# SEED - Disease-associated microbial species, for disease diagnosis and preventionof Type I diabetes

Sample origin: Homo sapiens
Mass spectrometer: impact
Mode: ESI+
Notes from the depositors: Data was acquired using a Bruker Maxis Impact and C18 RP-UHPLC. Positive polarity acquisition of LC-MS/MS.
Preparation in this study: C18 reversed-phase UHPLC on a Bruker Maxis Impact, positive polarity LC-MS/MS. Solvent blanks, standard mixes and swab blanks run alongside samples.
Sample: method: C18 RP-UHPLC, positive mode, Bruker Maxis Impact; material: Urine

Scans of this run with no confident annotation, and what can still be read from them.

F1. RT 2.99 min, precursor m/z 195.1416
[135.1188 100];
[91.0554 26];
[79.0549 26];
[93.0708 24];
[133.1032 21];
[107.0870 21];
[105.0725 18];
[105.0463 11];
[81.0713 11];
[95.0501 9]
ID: Precursor loses C2H4O2 to 135.1188. Fragments with one fitting formula: 135.1188 C10H15+, 107.0870 C8H11+, 81.0713 C6H9+.

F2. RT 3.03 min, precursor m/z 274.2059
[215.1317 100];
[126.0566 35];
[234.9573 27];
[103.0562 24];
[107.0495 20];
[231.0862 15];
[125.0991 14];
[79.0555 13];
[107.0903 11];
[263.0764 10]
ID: Precursor loses C3H9N to 215.1317.

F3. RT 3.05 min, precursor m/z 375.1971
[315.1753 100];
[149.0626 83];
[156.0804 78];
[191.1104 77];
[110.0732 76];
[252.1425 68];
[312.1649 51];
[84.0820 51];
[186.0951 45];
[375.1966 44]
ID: Precursor loses C2H4O2 to 315.1753. Fragments with one fitting formula: 84.0820 C5H10N+.

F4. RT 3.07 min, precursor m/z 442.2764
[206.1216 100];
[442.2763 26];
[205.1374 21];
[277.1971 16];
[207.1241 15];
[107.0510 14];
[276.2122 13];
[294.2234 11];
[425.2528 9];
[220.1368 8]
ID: Ranked ion formulas (unconfirmed): C22H40N3O4S+, score 0.12.

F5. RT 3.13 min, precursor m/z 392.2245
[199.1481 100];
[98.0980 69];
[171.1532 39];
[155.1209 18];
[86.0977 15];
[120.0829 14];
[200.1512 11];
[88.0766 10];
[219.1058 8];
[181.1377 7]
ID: Fragments with one fitting formula: 98.0980 C6H12N+, 88.0766 C4H10NO+, 86.0977 C5H12N+.

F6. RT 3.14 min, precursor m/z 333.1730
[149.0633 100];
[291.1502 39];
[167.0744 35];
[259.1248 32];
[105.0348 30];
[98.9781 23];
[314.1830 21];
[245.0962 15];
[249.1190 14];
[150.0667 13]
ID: Unassigned.

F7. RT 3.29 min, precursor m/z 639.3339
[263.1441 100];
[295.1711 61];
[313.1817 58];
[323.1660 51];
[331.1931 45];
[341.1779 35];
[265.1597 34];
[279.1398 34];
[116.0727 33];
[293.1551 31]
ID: Not annotated.

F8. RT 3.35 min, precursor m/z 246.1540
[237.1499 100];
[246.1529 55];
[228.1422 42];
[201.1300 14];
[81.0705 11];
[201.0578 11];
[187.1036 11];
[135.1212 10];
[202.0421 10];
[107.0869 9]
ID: Precursor loses H2O to 228.1422. Fragments with one fitting formula: 81.0705 C6H9+.
